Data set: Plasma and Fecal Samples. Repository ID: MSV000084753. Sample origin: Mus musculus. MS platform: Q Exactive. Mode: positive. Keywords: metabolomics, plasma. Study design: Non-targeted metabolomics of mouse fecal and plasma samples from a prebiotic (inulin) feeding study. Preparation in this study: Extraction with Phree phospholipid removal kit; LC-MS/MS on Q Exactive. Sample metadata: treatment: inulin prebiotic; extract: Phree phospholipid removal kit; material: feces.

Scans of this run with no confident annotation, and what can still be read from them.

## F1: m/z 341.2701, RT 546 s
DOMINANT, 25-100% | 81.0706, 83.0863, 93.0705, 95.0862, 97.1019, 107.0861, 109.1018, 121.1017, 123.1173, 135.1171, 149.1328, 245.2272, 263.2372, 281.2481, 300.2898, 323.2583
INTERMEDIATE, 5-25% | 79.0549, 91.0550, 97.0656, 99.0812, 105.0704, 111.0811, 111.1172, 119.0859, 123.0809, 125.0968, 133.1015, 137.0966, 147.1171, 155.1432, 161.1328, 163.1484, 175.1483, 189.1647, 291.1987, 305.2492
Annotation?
Ion C20H37O4+, likely [M+H]+ of C20H36O4; structure open. (p = 0.70).
Chance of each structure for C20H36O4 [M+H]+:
acetyl (Z,12R)-12-hydroxyoctadec-9-enoate, CCCCCCC(O)CC=CCCCCCCCC(=O)OC(C)=O 6%
8-acetyloxyoctadec-9-enoic acid, CCCCCCCCC=CC(CCCCCCC(=O)O)OC(C)=O 5%
12-acetyloxyoctadec-9-enoic acid, CCCCCCC(CC=CCCCCCCCC(=O)O)OC(C)=O 5%
1,2-dihydroxyethyl (9Z,12Z)-octadeca-9,12-dienoate, CCCCCC=CCC=CCCCCCCCC(=O)OC(O)CO 3%
not listed 81%
Peak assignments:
79.0549 = C6H7+
81.0706 = C6H9+
83.0863 = C6H11+
91.0550 = C7H7+
93.0705 = C7H9+
95.0862 = C7H11+
97.0656 = C6H9O+
97.1019 = C7H13+
99.0812 = C6H11O+
105.0704 = C8H9+
107.0861 = C8H11+
109.1018 = C8H13+
111.0811 = C7H11O+
111.1172 = C8H15+
119.0859 = C9H11+
121.1017 = C9H13+
123.0809 = C8H11O+
123.1173 = C9H15+
125.0968 = C8H13O+
133.1015 = C10H13+
135.1171 = C10H15+
137.0966 = C9H13O+
147.1171 = C11H15+
149.1328 = C11H17+
155.1432 = C10H19O+
161.1328 = C12H17+
163.1484 = C12H19+
175.1483 = C13H19+
245.2272 = C18H29+
263.2372 = C18H31O+
281.2481 = C18H33O2+
305.2492 = C20H33O2+
323.2583 = C20H35O3+

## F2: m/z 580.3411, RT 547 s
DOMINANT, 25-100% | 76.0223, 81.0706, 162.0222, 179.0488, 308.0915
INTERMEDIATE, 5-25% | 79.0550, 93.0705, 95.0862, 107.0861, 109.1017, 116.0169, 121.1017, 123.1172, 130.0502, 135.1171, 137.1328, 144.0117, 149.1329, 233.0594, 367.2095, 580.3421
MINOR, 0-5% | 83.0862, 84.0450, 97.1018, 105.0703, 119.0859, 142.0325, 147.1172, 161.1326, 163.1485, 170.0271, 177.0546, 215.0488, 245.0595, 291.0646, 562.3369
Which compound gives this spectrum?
Ion C30H50N3O6S+, likely [M+H]+ of C30H49N3O6S; structure open. Likely class: Carboxylic acids and derivatives. (p = 0.89).
Chance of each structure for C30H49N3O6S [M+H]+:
CC(C)=CCCC(C)=CCCC(C)=CCCC(C)=CCSCC(NC(=O)CCC(N)C(=O)O)C(=O)NCC(=O)O 47%
CC(C)=CCCC(C)=CCCC(C)=CCCC(C)=CCNC(CCC(=O)NC(CS)C(=O)NCC(=O)O)C(=O)O 14%
not listed 39%
Peak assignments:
76.0223 = C2H6NS+
79.0550 = C6H7+
81.0706 = C6H9+
93.0705 = C7H9+
95.0862 = C7H11+
107.0861 = C8H11+
109.1017 = C8H13+
116.0169 = C4H6NOS+
121.1017 = C9H13+
123.1172 = C9H15+
130.0502 = C5H8NO3+
135.1171 = C10H15+
137.1328 = C10H17+
142.0325 = C6H8NOS+
144.0117 = C5H6NO2S+
149.1329 = C11H17+
162.0222 = C5H8NO3S+
580.3421 = precursor

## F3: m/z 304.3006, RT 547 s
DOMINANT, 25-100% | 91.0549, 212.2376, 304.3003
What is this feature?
Benzododecinium, CCCCCCCCCCCC[N+](C)(C)Cc1ccccc1 or a close isomer (C21H38N, [M]+). Likely class: Benzene and substituted derivatives. (p = 0.97).
Chance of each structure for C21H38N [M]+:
Benzododecinium, CCCCCCCCCCCC[N+](C)(C)Cc1ccccc1 97%
not listed 3%
Peak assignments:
91.0549 = C7H7+
212.2376 = C14H30N+
304.3003 = precursor

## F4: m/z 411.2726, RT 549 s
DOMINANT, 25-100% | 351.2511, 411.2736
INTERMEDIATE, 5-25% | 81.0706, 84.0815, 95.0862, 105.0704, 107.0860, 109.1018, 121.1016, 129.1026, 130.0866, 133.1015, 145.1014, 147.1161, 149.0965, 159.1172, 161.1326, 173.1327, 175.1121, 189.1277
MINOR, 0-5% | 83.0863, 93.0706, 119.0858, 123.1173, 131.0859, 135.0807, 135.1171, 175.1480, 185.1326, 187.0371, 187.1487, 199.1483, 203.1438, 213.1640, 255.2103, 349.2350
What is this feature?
Neutral losses: C2H4O2 to 351.2511. Small ions: 173.1327 C13H17+, 161.1326 C12H17+, 159.1172 C12H15+, 149.0965 C10H13O+, 145.1014 C11H13+, 135.1171 C10H15+, 133.1015 C10H13+, 131.0859 C10H11+, 130.0866 C6H12NO2+, 129.1026 C6H13N2O+, 123.1173 C9H15+, 121.1016 C9H13+, 119.0858 C9H11+, 109.1018 C8H13+, 107.0860 C8H11+, 105.0704 C8H9+, 95.0862 C7H11+, 93.0706 C7H9+, 84.0815 C5H10N+, 81.0706 C6H9+. Commonly read as 84.0815 (lysine or pipecolate immonium), though other structures fit. Tentative formulas, best first: C19H35N6O4+ 0.11.

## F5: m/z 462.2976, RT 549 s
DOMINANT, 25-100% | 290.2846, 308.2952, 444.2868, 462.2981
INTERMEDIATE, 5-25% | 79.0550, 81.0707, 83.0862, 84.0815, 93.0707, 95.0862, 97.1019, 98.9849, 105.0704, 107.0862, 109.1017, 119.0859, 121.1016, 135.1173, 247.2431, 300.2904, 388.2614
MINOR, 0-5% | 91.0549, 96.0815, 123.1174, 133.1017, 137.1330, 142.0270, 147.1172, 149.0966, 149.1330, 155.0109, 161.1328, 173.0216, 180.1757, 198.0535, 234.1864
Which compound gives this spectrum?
Probably LPE O-18:3, C23H44NO6P, as [M+H]+. (p = 0.83).
Peak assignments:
79.0550 = C6H7+
81.0707 = C6H9+
83.0862 = C6H11+
84.0815 = C5H10N+
91.0549 = C7H7+
93.0707 = C7H9+
95.0862 = C7H11+
97.1019 = C7H13+
98.9849 = H4O4P+
105.0704 = C8H9+
107.0862 = C8H11+
109.1017 = C8H13+
119.0859 = C9H11+
121.1016 = C9H13+
133.1017 = C10H13+
135.1173 = C10H15+
142.0270 = C2H9NO4P+
147.1172 = C11H15+
155.0109 = C3H8O5P+
161.1328 = C12H17+
173.0216 = C3H10O6P+
180.1757 = C12H22N+
234.1864 = C15H24NO+
247.2431 = C18H31+
290.2846 = C20H36N+
300.2904 = C18H38NO2+
308.2952 = C20H38NO+
388.2614 = C20H39NO4P+
444.2868 = C23H43NO5P+
462.2981 = precursor

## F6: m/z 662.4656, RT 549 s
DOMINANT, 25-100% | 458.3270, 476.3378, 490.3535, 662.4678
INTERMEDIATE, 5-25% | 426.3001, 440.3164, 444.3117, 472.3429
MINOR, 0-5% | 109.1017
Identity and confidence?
Tentative formulas, best first: C38H64NO8+ 0.41.

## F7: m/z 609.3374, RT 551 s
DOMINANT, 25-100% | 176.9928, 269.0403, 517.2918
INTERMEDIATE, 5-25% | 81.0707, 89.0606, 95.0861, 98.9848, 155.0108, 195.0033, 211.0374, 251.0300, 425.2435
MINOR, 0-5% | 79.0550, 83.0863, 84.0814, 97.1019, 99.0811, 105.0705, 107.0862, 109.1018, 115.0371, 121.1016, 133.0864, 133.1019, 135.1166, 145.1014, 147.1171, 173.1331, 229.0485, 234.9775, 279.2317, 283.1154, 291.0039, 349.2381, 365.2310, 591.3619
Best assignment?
Ion formula probably C27H55NaO11P+. (p = 0.57).
Chance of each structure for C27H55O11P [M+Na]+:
CCCCCCCCCCCCCCCCCC(=O)OCC(O)COP(=O)(OCC(O)CO)OCC(O)CO (in silico) 15%
not listed 85%
Peak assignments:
81.0707 = C6H9+
89.0606 = C4H9O2+
95.0861 = C7H11+
176.9928 = C3H7NaO5P+
195.0033 = C3H9NaO6P+
251.0300 = C6H13NaO7P+

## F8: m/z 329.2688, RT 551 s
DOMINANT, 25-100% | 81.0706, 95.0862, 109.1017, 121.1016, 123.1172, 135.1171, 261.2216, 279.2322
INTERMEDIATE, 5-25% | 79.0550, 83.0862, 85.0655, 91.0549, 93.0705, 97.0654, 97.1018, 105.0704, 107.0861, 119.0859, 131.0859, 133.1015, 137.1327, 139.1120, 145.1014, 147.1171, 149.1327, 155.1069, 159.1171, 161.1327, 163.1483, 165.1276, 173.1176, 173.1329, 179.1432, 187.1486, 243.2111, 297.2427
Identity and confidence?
Tentatively the lipid FA 18:1;O2 methyl ester (C19H36O4, [M+H]+). (p = 0.68).
Peak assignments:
79.0550 = C6H7+
81.0706 = C6H9+
83.0862 = C6H11+
85.0655 = C5H9O+
91.0549 = C7H7+
93.0705 = C7H9+
95.0862 = C7H11+
97.0654 = C6H9O+
97.1018 = C7H13+
105.0704 = C8H9+
107.0861 = C8H11+
109.1017 = C8H13+
119.0859 = C9H11+
121.1016 = C9H13+
123.1172 = C9H15+
131.0859 = C10H11+
133.1015 = C10H13+
135.1171 = C10H15+
137.1327 = C10H17+
139.1120 = C9H15O+
145.1014 = C11H13+
147.1171 = C11H15+
149.1327 = C11H17+
155.1069 = C9H15O2+
159.1171 = C12H15+
161.1327 = C12H17+
163.1483 = C12H19+
165.1276 = C11H17O+
173.1176 = C9H17O3+
173.1329 = C13H17+
179.1432 = C12H19O+
243.2111 = C18H27+
261.2216 = C18H29O+
279.2322 = C18H31O2+
297.2427 = C18H33O3+

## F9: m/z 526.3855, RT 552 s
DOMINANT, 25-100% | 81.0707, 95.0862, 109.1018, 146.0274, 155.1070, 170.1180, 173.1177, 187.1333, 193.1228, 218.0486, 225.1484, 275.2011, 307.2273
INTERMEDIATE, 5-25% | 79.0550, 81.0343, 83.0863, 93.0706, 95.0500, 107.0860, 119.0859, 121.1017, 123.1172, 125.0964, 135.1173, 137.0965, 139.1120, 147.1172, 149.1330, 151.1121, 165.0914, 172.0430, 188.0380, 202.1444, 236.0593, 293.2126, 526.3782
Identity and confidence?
Small ions: 151.1121 C10H15O+, 149.1330 C11H17+, 147.1172 C11H15+, 137.0965 C9H13O+, 135.1173 C10H15+, 125.0964 C8H13O+, 123.1172 C9H15+, 121.1017 C9H13+, 119.0859 C9H11+, 109.1018 C8H13+, 107.0860 C8H11+, 95.0862 C7H11+, 95.0500 C6H7O+, 93.0706 C7H9+, 83.0863 C6H11+, 81.0707 C6H9+, 81.0343 C5H5O+, 79.0550 C6H7+. Tentative formulas, best first: C28H52N3O6+ 0.45.

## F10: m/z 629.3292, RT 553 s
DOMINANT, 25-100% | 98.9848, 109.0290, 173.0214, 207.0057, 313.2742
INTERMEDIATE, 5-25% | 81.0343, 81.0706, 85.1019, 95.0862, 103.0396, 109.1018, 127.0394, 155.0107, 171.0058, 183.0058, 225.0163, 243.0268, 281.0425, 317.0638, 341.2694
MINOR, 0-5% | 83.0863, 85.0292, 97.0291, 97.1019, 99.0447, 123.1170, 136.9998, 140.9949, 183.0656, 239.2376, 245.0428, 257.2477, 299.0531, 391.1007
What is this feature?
Tentative formulas, best first: C28H54O13P+ 0.66; C33H50NaO10+ 0.15. Top candidate: [M+H]+ of C28H53O13P. Assuming C28H54O13P+: peaks explained: 341.2694 C20H37O4+, 317.0638 C9H18O10P+, 313.2742 C19H37O3+, 281.0425 C9H14O8P+, 243.0268 C6H12O8P+, 225.0163 C6H10O7P+, 207.0057 C6H8O6P+, 183.0058 C4H8O6P+, 173.0214 C3H10O6P+, 171.0058 C3H8O6P+, 155.0107 C3H8O5P+, 127.0394 C6H7O3+, 109.1018 C8H13+, 109.0290 C6H5O2+, 103.0396 C4H7O3+, 99.0447 C5H7O2+, 98.9848 H4O4P+, 95.0862 C7H11+, 85.1019 C6H13+, 85.0292 C4H5O2+, 83.0863 C6H11+, 81.0706 C6H9+, 81.0343 C5H5O+.

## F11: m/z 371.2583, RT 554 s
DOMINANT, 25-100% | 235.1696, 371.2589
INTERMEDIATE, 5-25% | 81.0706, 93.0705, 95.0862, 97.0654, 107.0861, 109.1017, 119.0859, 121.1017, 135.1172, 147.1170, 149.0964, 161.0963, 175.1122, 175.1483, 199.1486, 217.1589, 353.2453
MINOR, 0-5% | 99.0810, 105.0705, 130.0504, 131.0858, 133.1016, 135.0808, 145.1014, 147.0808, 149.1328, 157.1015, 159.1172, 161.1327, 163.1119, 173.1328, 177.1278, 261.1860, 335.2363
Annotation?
Likely 3-oxochola-4,6-dien-24-oate, CC(CCC(=O)O)C1CCC2C3C=CC4=CC(=O)CCC4(C)C3CCC12C (C24H34O3, [M+H]+). Likely class: Steroids and steroid derivatives. (p = 0.86).
Chance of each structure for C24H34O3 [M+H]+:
3-oxochola-4,6-dien-24-oate, CC(CCC(=O)O)C1CCC2C3C=CC4=CC(=O)CCC4(C)C3CCC12C 86%
not listed 14%
Peak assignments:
81.0706 = C6H9+
93.0705 = C7H9+
95.0862 = C7H11+
97.0654 = C6H9O+
99.0810 = C6H11O+
105.0705 = C8H9+
107.0861 = C8H11+
109.1017 = C8H13+
119.0859 = C9H11+
121.1017 = C9H13+
131.0858 = C10H11+
133.1016 = C10H13+
135.0808 = C9H11O+
135.1172 = C10H15+
145.1014 = C11H13+
147.0808 = C10H11O+
147.1170 = C11H15+
149.0964 = C10H13O+
149.1328 = C11H17+
157.1015 = C12H13+
159.1172 = C12H15+
161.0963 = C11H13O+
161.1327 = C12H17+
163.1119 = C11H15O+
173.1328 = C13H17+
175.1122 = C12H15O+
175.1483 = C13H19+
177.1278 = C12H17O+
199.1486 = C15H19+
217.1589 = C15H21O+
235.1696 = C15H23O2+
261.1860 = C17H25O2+
335.2363 = C24H31O+
371.2589 = precursor

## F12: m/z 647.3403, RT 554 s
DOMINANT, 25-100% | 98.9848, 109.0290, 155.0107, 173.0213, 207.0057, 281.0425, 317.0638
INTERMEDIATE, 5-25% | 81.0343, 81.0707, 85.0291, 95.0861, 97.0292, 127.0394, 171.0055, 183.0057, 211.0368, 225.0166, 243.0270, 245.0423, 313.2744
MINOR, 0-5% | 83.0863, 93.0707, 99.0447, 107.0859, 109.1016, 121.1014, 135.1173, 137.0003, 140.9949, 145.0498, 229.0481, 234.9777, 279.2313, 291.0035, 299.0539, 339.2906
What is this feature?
Small ions: 127.0394 C6H7O3+, 109.0290 C6H5O2+, 97.0292 C5H5O2+, 95.0861 C7H11+, 85.0291 C4H5O2+, 81.0707 C6H9+, 81.0343 C5H5O+. Tentative formulas, best first: C33H52NaO11+ 0.20.

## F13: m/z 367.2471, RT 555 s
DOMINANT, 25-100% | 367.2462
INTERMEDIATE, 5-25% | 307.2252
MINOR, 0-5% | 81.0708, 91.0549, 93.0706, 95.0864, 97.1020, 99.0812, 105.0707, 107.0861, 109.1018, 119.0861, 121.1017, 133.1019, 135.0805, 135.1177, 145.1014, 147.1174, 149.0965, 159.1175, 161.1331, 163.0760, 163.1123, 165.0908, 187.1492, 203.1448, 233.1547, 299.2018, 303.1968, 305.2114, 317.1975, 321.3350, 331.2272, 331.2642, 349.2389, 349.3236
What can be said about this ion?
Ion formula probably C19H36NaO5+. This ion alone may not settle the call. (p = 0.62).
Peak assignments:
81.0708 = C6H9+
91.0549 = C7H7+
93.0706 = C7H9+
95.0864 = C7H11+
97.1020 = C7H13+
99.0812 = C6H11O+
105.0707 = C8H9+
107.0861 = C8H11+
109.1018 = C8H13+
119.0861 = C9H11+
121.1017 = C9H13+
133.1019 = C10H13+
135.0805 = C9H11O+
135.1177 = C10H15+
145.1014 = C11H13+
147.1174 = C11H15+
149.0965 = C10H13O+
159.1175 = C12H15+
161.1331 = C12H17+
163.0760 = C10H11O2+
163.1123 = C11H15O+
165.0908 = C10H13O2+
187.1492 = C14H19+
307.2252 = C17H32NaO3+
367.2462 = precursor

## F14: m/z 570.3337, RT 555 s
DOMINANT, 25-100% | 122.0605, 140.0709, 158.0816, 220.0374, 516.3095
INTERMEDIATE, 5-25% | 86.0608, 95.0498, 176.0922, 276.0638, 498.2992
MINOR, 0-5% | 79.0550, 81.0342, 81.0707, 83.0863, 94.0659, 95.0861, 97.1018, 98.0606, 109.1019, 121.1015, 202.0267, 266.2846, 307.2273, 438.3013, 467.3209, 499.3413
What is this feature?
Small ions: 158.0816 C7H12NO3+, 122.0605 C7H8NO+, 95.0498 C6H7O+, 86.0608 C4H8NO+.

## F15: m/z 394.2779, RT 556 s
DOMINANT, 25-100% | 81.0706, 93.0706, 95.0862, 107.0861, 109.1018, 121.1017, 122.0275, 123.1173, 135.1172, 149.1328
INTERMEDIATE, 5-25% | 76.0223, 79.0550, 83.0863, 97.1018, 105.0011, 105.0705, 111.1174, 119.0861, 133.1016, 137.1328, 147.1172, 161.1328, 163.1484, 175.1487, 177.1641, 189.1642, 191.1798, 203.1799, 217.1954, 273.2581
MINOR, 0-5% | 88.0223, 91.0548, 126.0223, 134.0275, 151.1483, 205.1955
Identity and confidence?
[M+H]+ of C23H39NO2S; best candidate, uncertain: S-geranylgeranyl-cysteine, CC(C)=CCCC(C)=CCCC(C)=CCCC(C)=CCSCC(N)C(=O)O. (p = 0.59).
Chance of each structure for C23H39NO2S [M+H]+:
S-geranylgeranyl-cysteine, CC(C)=CCCC(C)=CCCC(C)=CCCC(C)=CCSCC(N)C(=O)O 59%
CC(C)=CCCC(C)=CCC(C=C(C)CCC=C(C)C)SCC(N)C(=O)O 6%
CC(C)=CCCC(C)=CCCC(C)=CCCC(C)=CCNC(CS)C(=O)O 5%
CC(C)=CCCC(C)=CCCC(C)=CCCC(C)=CCOC(=O)C(N)CS 3%
not listed 27%
Peak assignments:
76.0223 = C2H6NS+
79.0550 = C6H7+
81.0706 = C6H9+
83.0863 = C6H11+
88.0223 = C3H6NS+
91.0548 = C7H7+
93.0706 = C7H9+
95.0862 = C7H11+
97.1018 = C7H13+
105.0011 = C3H5O2S+
105.0705 = C8H9+
107.0861 = C8H11+
109.1018 = C8H13+
111.1174 = C8H15+
119.0861 = C9H11+
121.1017 = C9H13+
122.0275 = C3H8NO2S+
123.1173 = C9H15+
133.1016 = C10H13+
135.1172 = C10H15+
137.1328 = C10H17+
147.1172 = C11H15+
149.1328 = C11H17+
161.1328 = C12H17+
163.1484 = C12H19+
175.1487 = C13H19+
177.1641 = C13H21+
189.1642 = C14H21+
191.1798 = C14H23+
203.1799 = C15H23+
217.1954 = C16H25+
273.2581 = C20H33+

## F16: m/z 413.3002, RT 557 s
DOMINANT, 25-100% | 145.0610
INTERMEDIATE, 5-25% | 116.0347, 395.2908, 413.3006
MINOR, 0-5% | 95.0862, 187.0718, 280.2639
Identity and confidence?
Neutral losses: H2O to 395.2908. Tentative formulas, best first: C22H41N2O5+ 0.84. Top candidate: [M+H]+ of C22H40N2O5. Assuming C22H41N2O5+: fragment formulas: 395.2908 C22H39N2O4+, 145.0610 C5H9N2O3+, 116.0347 C4H6NO3+.
